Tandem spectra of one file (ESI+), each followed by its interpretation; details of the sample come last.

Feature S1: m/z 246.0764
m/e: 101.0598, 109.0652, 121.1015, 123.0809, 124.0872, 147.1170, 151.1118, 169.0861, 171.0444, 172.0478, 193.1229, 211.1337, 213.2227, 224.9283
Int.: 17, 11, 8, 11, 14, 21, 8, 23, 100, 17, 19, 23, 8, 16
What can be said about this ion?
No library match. Formula candidates: C13H12NO4+ (31% of fragment height). Neutral losses: C2H5NO2 to 171.0444. Fragments with one fitting formula: 124.0872 C6H10N3+, 109.0652 C7H9O+. Retention time: 2.6 min.

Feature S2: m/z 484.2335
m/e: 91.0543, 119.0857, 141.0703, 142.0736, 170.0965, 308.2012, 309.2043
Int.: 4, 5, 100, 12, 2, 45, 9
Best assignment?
Tentatively CN(CC=CC#CC(C)(C)COC1OC(C(=O)O)C(O)C(O)C1O)Cc1cccc2ccccc12 or a related isomer (C27H33NO7, [M+H]+). Retention time: 3.2 min.
Assigned peaks: 308.2012 C21H26NO+ loss of C6H8O6 | 141.0703 C11H9+ | 119.0857 C9H11+
Chance of each structure for C27H33NO7 [M+H]+: CN(CC=CC#CC(C)(C)COC1OC(C(=O)O)C(O)C(O)C1O)Cc1cccc2ccccc12 (0.64) | none of these (0.36)

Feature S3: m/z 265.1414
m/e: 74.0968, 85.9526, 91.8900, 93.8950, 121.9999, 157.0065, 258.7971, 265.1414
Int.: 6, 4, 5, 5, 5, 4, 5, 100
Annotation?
Tentative composition C13H22NaO4+. This ion alone may not settle the call. Retention time: 4.0 min.

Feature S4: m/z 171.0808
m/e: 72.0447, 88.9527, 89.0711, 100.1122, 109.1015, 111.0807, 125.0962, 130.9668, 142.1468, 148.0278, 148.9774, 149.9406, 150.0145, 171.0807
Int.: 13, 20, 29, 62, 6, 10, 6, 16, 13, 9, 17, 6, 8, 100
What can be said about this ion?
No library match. Formula: undetermined. Fragments with one fitting formula: 109.1015 C8H13+. Retention time: 4.0 min.
